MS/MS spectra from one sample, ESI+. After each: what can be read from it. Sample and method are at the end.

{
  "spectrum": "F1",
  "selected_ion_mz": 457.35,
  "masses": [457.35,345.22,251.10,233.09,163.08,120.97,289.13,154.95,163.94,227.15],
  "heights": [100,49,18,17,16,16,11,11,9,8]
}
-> Ion formula probably C24H51NaO4P+. A better scan would help confirm this. Elutes at 339 s.

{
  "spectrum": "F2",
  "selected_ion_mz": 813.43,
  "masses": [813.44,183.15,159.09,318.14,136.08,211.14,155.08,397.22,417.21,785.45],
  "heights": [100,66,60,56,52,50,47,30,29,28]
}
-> Ion formula probably C43H57N8O8+. Elutes at 180 s.
Chance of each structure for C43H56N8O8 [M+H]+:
CC(C)CC1NC(=O)C2CCCN2C(=O)C(C(C)C)NC(=O)C(Cc2ccc(O)cc2)NC(=O)CNC(=O)C2CCCN2C(=O)C(Cc2cc3ccccc3[nH]2)NC1=O, p=9%
CCC(C)C1NC(=O)C2CCCN2C(=O)C(C(C)C)NC(=O)C(Cc2ccc(O)cc2)NC(=O)CNC(=O)C2CCCN2C(=O)C(Cc2c[nH]c3ccccc23)NC1=O, p=8%
none of these, p=83%

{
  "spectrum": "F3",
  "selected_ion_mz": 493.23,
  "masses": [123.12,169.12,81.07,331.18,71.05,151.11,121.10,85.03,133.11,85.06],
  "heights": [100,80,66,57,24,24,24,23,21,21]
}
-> Ion formula probably C22H37O12+. Elutes at 134 s.

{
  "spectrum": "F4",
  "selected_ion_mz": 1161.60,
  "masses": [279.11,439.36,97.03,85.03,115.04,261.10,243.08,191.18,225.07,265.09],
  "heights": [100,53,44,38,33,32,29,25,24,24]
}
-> [M+H]+ of C57H92O24; a weak lead is CC1OC(OC2COC(OC(=O)C34CCC(C)(C)CC3C3=CCC5C6(C)CCC(OC7OCC(OC8OC(CO)C(O)C(O)C8O)C(O)C7O)C(C)(C)C6CCC5(C)C3(C)CC4)C(O)C2O)C(O)C(OC2OCC(O)C(O)C2O)C1O or something close to it. Elutes at 182 s.

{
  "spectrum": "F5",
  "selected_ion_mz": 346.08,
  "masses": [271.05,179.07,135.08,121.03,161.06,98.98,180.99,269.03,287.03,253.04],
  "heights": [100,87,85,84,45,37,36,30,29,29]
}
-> Likely calcium adduct ion: CaC13H22O6S+. Elutes at 131 s.

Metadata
Instrument: Maxis II HD Bruker q-TOF
Study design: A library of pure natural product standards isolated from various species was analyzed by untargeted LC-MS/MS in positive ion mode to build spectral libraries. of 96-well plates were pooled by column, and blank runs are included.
This injection: run type: standard
Project: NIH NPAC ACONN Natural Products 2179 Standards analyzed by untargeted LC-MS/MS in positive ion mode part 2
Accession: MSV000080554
